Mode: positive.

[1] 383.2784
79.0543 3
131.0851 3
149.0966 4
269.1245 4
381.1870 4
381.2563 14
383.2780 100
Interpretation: Ion formula C22H39O5+; adduct and structure open. A better scan would help confirm this. Observed at 5.0 min.

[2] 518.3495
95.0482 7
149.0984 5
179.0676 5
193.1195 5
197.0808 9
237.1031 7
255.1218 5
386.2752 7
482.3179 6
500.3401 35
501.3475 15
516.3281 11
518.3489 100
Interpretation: Losses from the precursor: H2O to 500.3401. Best ion formula, uncertain: C30H48NO6+. A better scan would help confirm this. Observed at 5.2 min.

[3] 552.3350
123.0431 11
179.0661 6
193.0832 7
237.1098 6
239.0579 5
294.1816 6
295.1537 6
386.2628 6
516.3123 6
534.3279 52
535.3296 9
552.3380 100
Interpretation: Losses from the precursor: H2O to 534.3279, 2 H2O to 516.3123. Observed at 5.2 min.

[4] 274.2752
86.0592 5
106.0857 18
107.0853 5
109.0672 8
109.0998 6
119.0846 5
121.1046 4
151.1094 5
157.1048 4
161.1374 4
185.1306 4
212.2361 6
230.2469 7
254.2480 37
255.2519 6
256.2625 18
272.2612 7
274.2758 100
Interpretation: Fragments with one fitting formula: 106.0857 C4H12NO2+. Observed at 5.4 min.

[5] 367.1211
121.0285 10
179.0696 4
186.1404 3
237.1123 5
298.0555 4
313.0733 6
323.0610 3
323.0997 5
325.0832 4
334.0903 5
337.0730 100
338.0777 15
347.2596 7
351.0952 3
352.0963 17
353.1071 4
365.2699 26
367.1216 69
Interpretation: Tentative formulas, best first: C14H23O11+ (59% of fragment height). Observed at 6.6 min.

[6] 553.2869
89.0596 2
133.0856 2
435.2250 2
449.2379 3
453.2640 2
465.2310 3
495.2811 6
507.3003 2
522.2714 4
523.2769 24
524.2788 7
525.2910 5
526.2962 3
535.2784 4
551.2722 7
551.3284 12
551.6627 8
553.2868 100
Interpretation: Losses from the precursor: H2O to 535.2784, CO to 525.2910, CH2O to 523.2769. Fragments with one fitting formula: 89.0596 C4H9O2+. Observed at 6.9 min.

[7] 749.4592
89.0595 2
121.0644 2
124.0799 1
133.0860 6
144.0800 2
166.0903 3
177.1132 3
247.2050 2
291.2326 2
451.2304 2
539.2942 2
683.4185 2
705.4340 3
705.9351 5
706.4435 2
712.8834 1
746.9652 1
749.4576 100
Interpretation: Fragments with one fitting formula: 144.0800 C10H10N+, 89.0595 C4H9O2+. Commonly read as 89.0595 (polyethylene glycol unit), though other structures fit. Observed at 6.9 min.

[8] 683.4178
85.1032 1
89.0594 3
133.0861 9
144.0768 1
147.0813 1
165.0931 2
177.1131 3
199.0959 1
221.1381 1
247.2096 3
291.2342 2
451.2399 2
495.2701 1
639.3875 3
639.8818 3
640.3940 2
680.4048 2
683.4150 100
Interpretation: Best ion formula, uncertain: C33H63O14+. Observed at 6.9 min.

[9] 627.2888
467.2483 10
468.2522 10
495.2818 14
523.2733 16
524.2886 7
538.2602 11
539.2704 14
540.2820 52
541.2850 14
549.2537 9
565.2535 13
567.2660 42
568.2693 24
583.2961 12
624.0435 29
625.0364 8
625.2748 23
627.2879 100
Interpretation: Losses from the precursor: CO2 to 583.2961, C2H4O2 to 567.2660. Observed at 7.9 min.

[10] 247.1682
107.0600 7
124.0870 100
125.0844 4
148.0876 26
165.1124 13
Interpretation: The ion at 124.0870 would be the monomer if this is a proton-bound dimer. Tentative formulas, best first: C16H23O2+ (64% of fragment height). Observed at 8.9 min.

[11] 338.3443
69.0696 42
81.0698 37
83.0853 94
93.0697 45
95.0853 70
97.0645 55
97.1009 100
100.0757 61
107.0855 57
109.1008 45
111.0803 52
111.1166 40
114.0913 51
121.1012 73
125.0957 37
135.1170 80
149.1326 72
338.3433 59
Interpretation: Fragments with one fitting formula: 135.1170 C10H15+, 121.1012 C9H13+, 109.1008 C8H13+, 107.0855 C8H11+, 97.1009 C7H13+, 95.0853 C7H11+, 93.0697 C7H9+, 83.0853 C6H11+. Observed at 9.1 min.

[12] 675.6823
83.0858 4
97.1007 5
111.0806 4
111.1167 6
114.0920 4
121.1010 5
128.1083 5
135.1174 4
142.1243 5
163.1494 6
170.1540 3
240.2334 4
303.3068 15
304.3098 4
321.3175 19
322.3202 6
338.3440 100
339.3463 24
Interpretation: The ion at 338.3440 would be the monomer if this is a proton-bound dimer. Fragments with one fitting formula: 121.1010 C9H13+, 111.1167 C8H15+, 97.1007 C7H13+. Observed at 9.1 min.

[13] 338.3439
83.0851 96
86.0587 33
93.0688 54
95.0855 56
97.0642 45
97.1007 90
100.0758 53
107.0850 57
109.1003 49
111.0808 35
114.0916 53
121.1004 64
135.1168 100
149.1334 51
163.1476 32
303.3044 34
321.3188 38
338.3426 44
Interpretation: Losses from the precursor: NH3 to 321.3188. A weak lead: FA 22:1 amide, C22H43NO, [M+H]+. Observed at 9.6 min.

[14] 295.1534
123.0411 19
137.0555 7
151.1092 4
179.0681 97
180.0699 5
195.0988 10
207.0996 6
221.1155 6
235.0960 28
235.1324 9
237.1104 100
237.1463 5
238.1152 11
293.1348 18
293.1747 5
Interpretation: Best ion formula, uncertain: C14H24NaO5+. Observed at 10.0 min.

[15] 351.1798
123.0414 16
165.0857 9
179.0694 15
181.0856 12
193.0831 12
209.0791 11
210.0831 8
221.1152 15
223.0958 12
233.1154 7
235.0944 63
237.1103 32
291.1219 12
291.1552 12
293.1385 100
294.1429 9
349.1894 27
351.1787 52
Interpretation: Likely formula C17H28O6 ([M+Na]+, ion C17H28NaO6+). Observed at 10.0 min.

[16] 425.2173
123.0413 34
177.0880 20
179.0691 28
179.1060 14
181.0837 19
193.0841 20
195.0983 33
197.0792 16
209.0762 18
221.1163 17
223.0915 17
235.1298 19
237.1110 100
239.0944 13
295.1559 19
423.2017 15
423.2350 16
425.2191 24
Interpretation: Likely formula C20H34O8 ([M+Na]+, ion C20H34NaO8+). Observed at 10.1 min.

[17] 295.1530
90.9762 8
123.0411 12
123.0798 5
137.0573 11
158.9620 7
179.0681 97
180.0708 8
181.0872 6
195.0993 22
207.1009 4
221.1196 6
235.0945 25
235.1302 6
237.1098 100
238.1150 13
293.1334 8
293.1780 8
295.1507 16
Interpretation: Best ion formula, uncertain: C14H24NaO5+. Observed at 10.5 min.
Ranked candidates for C14H24O5 [M+Na]+: 0.16 1,2-bis[(4S)-2,2-dimethyl-1,3-dioxolan-4-yl]but-3-en-2-ol, C=CC(O)(CC1COC(C)(C)O1)C1COC(C)(C)O1 | 0.84 other

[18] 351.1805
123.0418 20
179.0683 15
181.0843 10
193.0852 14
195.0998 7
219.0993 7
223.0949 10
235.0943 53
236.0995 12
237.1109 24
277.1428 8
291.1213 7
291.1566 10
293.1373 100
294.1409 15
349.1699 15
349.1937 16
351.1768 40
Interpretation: Tentative formulas, best first: C19H27O6+ (71% of fragment height). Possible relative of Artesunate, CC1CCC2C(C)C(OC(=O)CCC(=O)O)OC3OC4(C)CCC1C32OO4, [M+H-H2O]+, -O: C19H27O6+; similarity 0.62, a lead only. Observed at 10.5 min.

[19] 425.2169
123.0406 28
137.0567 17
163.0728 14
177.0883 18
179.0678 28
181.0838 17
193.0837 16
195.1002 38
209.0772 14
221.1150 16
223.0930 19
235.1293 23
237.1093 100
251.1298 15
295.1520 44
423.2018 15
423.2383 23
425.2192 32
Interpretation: Likely formula C20H34O8 ([M+Na]+, ion C20H34NaO8+). Observed at 10.6 min.

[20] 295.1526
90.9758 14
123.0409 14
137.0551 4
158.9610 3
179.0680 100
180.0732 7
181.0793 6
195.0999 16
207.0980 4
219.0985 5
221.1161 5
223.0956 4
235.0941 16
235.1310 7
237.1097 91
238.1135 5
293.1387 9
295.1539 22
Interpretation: Best ion formula, uncertain: C14H24NaO5+. Observed at 11.0 min.
Ranked candidates for C14H24O5 [M+Na]+: 0.16 1,2-bis[(4S)-2,2-dimethyl-1,3-dioxolan-4-yl]but-3-en-2-ol, C=CC(O)(CC1COC(C)(C)O1)C1COC(C)(C)O1 | 0.84 other

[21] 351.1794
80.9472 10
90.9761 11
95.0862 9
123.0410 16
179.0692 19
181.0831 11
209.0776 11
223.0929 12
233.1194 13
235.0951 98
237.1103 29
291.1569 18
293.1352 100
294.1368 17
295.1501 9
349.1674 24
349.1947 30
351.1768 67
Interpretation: Losses from the precursor: C2H4O2 to 291.1569. Likely formula C17H28O6 ([M+Na]+, ion C17H28NaO6+). Observed at 11.0 min.

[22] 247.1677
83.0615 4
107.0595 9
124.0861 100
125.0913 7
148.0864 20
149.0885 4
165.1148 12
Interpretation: Best ion formula, uncertain: C12H19N6+. Observed at 11.1 min.

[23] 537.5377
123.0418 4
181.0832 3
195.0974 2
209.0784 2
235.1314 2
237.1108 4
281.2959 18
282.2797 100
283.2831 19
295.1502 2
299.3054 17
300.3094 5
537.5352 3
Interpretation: Likely N-[2-(hexadecanoylamino)ethyl]hexadecanamide, CCCCCCCCCCCCCCCC(=O)NCCNC(=O)CCCCCCCCCCCCCCC or a close isomer (C34H68N2O2, [M+H]+). Observed at 11.3 min.
Ranked candidates for C34H68N2O2 [M+H]+: 0.70 N-[2-(hexadecanoylamino)ethyl]hexadecanamide, CCCCCCCCCCCCCCCC(=O)NCCNC(=O)CCCCCCCCCCCCCCC | 0.30 other

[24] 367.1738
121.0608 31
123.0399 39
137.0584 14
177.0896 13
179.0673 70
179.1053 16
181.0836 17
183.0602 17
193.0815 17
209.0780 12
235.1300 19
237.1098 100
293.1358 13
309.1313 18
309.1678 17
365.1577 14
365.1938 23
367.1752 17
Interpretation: Best ion formula, uncertain: C17H28NaO7+. A better scan would help confirm this. Observed at 11.6 min.

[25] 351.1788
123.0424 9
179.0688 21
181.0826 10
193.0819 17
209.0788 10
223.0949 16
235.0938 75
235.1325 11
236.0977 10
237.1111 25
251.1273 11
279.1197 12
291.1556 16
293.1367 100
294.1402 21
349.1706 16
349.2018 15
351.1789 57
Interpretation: Likely formula C17H28O6 ([M+Na]+, ion C17H28NaO6+). Observed at 11.6 min.

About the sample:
Organism: Ceratotherium simum simum
Mass spectrometer: maXis
Preparation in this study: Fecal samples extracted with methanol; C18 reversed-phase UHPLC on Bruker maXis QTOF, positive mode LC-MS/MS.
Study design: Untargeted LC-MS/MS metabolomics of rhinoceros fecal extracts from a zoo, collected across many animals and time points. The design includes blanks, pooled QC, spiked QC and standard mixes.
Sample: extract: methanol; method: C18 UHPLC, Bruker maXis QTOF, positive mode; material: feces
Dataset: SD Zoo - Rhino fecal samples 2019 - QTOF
Keywords: rhino, transition, fecal metabolome
